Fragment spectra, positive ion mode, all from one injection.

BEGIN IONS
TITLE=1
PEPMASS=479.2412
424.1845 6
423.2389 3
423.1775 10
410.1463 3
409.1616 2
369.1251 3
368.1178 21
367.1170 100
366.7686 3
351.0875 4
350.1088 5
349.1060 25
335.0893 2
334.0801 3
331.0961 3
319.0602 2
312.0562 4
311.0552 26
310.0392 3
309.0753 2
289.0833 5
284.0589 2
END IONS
Likely formula C29H34O6 ([M+H]+, ion C29H35O6+). Likely class: Benzopyrans. It comes off at 12.4 min.
Candidates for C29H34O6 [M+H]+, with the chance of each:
COc1c(O)c(CC=C(C)C)c2c(=O)c3c(O)cc(O)c(CC=C(C)C)c3oc2c1CC=C(C)C (0.19)
7-O-methylgarcinone, COc1c(O)c(CC=C(C)C)c2oc3cc(O)c(CC=C(C)C)c(O)c3c(=O)c2c1CC=C(C)C (0.04)
other (0.77)
Annotated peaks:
289.0833 C19H13O3+
311.0552 C17H11O6+
349.1060 C21H17O5+
367.1170 C21H19O6+
423.1775 C25H27O6+

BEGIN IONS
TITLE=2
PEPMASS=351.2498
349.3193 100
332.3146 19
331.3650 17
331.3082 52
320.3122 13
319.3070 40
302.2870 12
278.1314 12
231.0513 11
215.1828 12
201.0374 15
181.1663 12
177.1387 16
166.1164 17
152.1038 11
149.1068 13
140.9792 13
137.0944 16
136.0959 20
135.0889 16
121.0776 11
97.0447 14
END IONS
Low-mass fragments fit 136.0959 C5H14NO3+. It comes off at 12.9 min.

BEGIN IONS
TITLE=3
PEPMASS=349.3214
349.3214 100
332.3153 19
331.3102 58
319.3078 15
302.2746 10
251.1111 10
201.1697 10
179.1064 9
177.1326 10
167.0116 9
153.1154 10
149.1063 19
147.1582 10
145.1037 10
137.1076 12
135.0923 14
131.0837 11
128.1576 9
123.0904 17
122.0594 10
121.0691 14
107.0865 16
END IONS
Losses from the precursor: H2O to 331.3102. Tentative formulas, best first: C22H41N2O+ 0.87. Top candidate: [M+H]+ of C22H40N2O. Assuming C22H41N2O+: assigned ions: 331.3102 C22H39N2+, 319.3078 C21H39N2+, 149.1063 C9H13N2+, 137.1076 C8H13N2+, 123.0904 C7H11N2+, 122.0594 C7H8NO+. It comes off at 12.9 min.

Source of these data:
Listed for the study as a whole: Homo sapiens, Rattus norvegicus
Instrument: maXis
Preparation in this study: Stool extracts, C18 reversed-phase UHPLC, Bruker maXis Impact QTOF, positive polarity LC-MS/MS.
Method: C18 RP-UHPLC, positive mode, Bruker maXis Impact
Material: stool
Project: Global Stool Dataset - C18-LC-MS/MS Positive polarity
Tags: Stool
Accession: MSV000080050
